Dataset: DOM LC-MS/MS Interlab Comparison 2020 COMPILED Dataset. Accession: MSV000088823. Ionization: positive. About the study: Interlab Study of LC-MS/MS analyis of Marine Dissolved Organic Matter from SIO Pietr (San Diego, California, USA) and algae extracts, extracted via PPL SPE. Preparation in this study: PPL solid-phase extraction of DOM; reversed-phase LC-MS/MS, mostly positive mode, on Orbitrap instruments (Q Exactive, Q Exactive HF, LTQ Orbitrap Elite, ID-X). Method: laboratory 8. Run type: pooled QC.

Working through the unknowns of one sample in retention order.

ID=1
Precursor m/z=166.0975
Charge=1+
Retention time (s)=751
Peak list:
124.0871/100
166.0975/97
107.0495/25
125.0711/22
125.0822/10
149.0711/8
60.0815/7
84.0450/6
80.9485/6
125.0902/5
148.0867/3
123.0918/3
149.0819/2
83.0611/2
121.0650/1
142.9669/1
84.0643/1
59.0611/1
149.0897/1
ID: Ion C8H12N3O+, likely [M+H]+ of C8H11N3O; structure open. Confidence 0.87.
Peaks: 84.0450 = C4H6NO+; 107.0495 = C7H7O+; 124.0871 = C6H10N3+; 125.0711 = C6H9N2O+; 149.0711 = C8H9N2O+; 166.0975 = precursor
Candidates for C8H11N3O [M+H]+, with the chance of each: 9% N-(2,5-dimethylpyrimidin-4-yl)acetamide, CC(=O)Nc1nc(C)ncc1C (in silico); 4% CC(=O)Nc1cnc(C)nc1C (in silico); 4% CC(=O)Nc1nc(C)cnc1C (in silico); 83% not listed

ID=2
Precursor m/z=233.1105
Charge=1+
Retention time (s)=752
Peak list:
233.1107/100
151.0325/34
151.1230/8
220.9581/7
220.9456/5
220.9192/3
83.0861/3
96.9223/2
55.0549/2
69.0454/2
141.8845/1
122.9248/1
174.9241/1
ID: Ion C13H17N2S+, likely [M+H]+ of C13H16N2S; structure open. Confidence 0.80.
Peaks: 55.0549 = C4H7+; 69.0454 = C3H5N2+; 83.0861 = C6H11+; 151.0325 = C7H7N2S+; 151.1230 = C9H15N2+; 233.1107 = precursor
Candidates for C13H16N2S [M+H]+, with the chance of each: 17% N-Cyclohexyl-1,3-benzothiazol-2-amine, c1ccc2sc(NC3CCCCC3)nc2c1; 83% not listed

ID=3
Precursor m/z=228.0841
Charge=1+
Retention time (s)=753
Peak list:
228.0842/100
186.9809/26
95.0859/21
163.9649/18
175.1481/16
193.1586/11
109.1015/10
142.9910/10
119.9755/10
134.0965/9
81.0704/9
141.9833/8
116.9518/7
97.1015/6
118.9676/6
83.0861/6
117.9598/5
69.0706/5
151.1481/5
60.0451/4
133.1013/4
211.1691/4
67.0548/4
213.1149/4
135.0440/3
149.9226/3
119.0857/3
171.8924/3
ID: No confident formula. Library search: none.

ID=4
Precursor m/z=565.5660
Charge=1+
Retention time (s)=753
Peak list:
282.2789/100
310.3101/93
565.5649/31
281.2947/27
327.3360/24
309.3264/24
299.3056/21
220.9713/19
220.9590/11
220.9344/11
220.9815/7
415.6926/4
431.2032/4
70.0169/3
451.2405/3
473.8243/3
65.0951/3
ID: [M+H]+ of C36H72N2O2; probably N-[2-(hexadecanoylamino)ethyl]octadecanamide, CCCCCCCCCCCCCCCCCC(=O)NCCNC(=O)CCCCCCCCCCCCCCC or a near isomer.

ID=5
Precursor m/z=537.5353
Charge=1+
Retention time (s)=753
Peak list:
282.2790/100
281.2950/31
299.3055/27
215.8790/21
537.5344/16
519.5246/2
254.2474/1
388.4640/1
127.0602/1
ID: [M+H]+ of C34H68N2O2; probably N-[2-(hexadecanoylamino)ethyl]hexadecanamide, CCCCCCCCCCCCCCCC(=O)NCCNC(=O)CCCCCCCCCCCCCCC or a near isomer. Class: Fatty Acyls. Confidence 0.72.
Peaks: 281.2950 = C18H37N2+; 282.2790 = C18H36NO+; 299.3055 = C18H39N2O+; 537.5344 = precursor
Candidates for C34H68N2O2 [M+H]+, with the chance of each: 72% N-[2-(hexadecanoylamino)ethyl]hexadecanamide, CCCCCCCCCCCCCCCC(=O)NCCNC(=O)CCCCCCCCCCCCCCC; 4% 2-hexyl-N-[2-(2-hexyldecanoylamino)ethyl]decanamide, CCCCCCCCC(CCCCCC)C(=O)NCCNC(=O)C(CCCCCC)CCCCCCCC; 24% not listed

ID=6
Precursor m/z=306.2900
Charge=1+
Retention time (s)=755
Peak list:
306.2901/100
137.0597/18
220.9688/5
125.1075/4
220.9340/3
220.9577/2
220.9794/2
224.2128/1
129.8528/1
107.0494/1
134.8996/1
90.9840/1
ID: No confident formula. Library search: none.

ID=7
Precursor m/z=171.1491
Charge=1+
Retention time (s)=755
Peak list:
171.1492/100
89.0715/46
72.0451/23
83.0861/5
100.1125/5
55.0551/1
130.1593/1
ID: Ion C9H19N2O+, likely [M+H]+ of C9H18N2O; structure open. Confidence 0.90.
Peaks: 72.0451 = C3H6NO+; 83.0861 = C6H11+; 89.0715 = C3H9N2O+; 100.1125 = C6H14N+; 171.1492 = precursor
Candidates for C9H18N2O [M+H]+, with the chance of each: 28% 3-Cyclohexyl-1,1-dimethylurea, CN(C)C(=O)NC1CCCCC1; 72% not listed

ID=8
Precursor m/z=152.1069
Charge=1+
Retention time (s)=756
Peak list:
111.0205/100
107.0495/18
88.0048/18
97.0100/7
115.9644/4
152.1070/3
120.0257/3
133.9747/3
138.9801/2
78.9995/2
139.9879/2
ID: Best ion formula, uncertain: C9H14NO+. Much of the strong signal is not assigned to this ion.

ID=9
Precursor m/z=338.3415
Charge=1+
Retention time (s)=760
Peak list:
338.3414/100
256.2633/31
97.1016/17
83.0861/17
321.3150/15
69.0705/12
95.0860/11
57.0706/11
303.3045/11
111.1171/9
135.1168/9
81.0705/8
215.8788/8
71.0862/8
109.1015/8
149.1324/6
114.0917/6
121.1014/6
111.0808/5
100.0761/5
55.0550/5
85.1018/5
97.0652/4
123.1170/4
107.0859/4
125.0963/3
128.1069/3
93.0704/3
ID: Probably FA 22:1 amide, C22H43NO, as [M+H]+. Confidence 0.79.
Peaks: 55.0550 = C4H7+; 57.0706 = C4H9+; 69.0705 = C5H9+; 71.0862 = C5H11+; 81.0705 = C6H9+; 83.0861 = C6H11+; 85.1018 = C6H13+; 93.0704 = C7H9+; 95.0860 = C7H11+; 97.0652 = C6H9O+; 97.1016 = C7H13+; 100.0761 = C5H10NO+; 107.0859 = C8H11+; 109.1015 = C8H13+; 111.0808 = C7H11O+; 111.1171 = C8H15+; 114.0917 = C6H12NO+; 121.1014 = C9H13+; 123.1170 = C9H15+; 125.0963 = C8H13O+; 128.1069 = C7H14NO+; 135.1168 = C10H15+; 149.1324 = C11H17+; 256.2633 = C16H34NO+; 303.3045 = C22H39+; 338.3414 = precursor

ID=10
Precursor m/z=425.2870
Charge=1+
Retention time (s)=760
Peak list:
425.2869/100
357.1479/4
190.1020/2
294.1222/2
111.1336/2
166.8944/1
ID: Best ion formula, uncertain: C22H42NaO6+. This ion alone may not settle the call.

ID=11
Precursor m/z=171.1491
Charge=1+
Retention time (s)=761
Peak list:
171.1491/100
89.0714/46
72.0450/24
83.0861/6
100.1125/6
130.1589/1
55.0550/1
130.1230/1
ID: Ion C9H19N2O+, likely [M+H]+ of C9H18N2O; structure open. Confidence 0.90.
Peaks: 72.0450 = C3H6NO+; 83.0861 = C6H11+; 89.0714 = C3H9N2O+; 100.1125 = C6H14N+; 171.1491 = precursor
Candidates for C9H18N2O [M+H]+, with the chance of each: 28% 3-Cyclohexyl-1,1-dimethylurea, CN(C)C(=O)NC1CCCCC1; 72% not listed

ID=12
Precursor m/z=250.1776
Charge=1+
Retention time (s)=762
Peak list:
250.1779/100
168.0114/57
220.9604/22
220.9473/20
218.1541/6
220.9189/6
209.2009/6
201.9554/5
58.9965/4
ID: The ion is C13H25NNaO2+. This ion alone may not settle the call.

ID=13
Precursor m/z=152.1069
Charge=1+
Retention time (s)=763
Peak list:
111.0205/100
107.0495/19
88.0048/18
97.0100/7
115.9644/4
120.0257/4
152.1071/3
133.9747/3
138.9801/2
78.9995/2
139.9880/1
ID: Best ion formula, uncertain: C9H14NO+. Much of the strong signal is not assigned to this ion.

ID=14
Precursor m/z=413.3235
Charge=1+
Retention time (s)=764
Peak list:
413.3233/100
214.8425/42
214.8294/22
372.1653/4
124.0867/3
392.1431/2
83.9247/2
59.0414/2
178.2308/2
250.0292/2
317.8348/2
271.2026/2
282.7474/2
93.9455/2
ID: Best ion formula, uncertain: C22H46NaO5+. This ion alone may not settle the call.

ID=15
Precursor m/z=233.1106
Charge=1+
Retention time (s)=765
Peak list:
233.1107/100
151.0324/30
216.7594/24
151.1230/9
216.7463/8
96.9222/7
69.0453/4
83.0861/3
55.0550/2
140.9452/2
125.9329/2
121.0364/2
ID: Ion C13H17N2S+, likely [M+H]+ of C13H16N2S; structure open. Confidence 0.85.
Peaks: 55.0550 = C4H7+; 69.0453 = C3H5N2+; 83.0861 = C6H11+; 151.0324 = C7H7N2S+; 151.1230 = C9H15N2+; 233.1107 = precursor
Candidates for C13H16N2S [M+H]+, with the chance of each: 20% N-Cyclohexyl-1,3-benzothiazol-2-amine, c1ccc2sc(NC3CCCCC3)nc2c1; 80% not listed

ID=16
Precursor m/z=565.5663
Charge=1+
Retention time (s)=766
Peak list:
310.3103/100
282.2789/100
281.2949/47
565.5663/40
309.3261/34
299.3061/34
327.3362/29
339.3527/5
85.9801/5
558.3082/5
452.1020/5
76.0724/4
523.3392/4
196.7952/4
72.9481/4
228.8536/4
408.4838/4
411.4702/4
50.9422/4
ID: [M+H]+ of C36H72N2O2; probably N-[2-(hexadecanoylamino)ethyl]octadecanamide, CCCCCCCCCCCCCCCCCC(=O)NCCNC(=O)CCCCCCCCCCCCCCC or a near isomer. Confidence 0.72.
Peaks: 281.2949 = C18H37N2+; 282.2789 = C18H36NO+; 299.3061 = C18H39N2O+; 310.3103 = C20H40NO+; 565.5663 = precursor
Candidates for C36H72N2O2 [M+H]+, with the chance of each: 72% N-[2-(hexadecanoylamino)ethyl]octadecanamide, CCCCCCCCCCCCCCCCCC(=O)NCCNC(=O)CCCCCCCCCCCCCCC; 28% not listed

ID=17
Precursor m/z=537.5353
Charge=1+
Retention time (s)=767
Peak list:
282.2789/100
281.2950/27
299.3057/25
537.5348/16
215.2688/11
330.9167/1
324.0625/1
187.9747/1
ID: [M+H]+ of C34H68N2O2; probably N-[2-(hexadecanoylamino)ethyl]hexadecanamide, CCCCCCCCCCCCCCCC(=O)NCCNC(=O)CCCCCCCCCCCCCCC or a near isomer. Class: Fatty Acyls. Confidence 0.72.
Peaks: 281.2950 = C18H37N2+; 282.2789 = C18H36NO+; 299.3057 = C18H39N2O+; 537.5348 = precursor
Candidates for C34H68N2O2 [M+H]+, with the chance of each: 72% N-[2-(hexadecanoylamino)ethyl]hexadecanamide, CCCCCCCCCCCCCCCC(=O)NCCNC(=O)CCCCCCCCCCCCCCC; 4% 2-hexyl-N-[2-(2-hexyldecanoylamino)ethyl]decanamide, CCCCCCCCC(CCCCCC)C(=O)NCCNC(=O)C(CCCCCC)CCCCCCCC; 24% not listed

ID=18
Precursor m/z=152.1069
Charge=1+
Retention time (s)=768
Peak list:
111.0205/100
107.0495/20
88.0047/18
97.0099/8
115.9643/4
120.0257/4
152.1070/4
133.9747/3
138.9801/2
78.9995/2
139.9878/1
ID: Best ion formula, uncertain: C9H14NO+. Much of the strong signal is not assigned to this ion.

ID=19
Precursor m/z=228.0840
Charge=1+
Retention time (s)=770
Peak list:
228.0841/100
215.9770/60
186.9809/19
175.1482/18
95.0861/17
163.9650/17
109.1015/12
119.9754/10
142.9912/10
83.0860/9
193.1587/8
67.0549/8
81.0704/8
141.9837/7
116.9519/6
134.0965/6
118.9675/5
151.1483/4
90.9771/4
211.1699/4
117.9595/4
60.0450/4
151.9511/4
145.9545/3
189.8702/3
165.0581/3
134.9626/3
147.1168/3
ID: No confident formula. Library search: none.
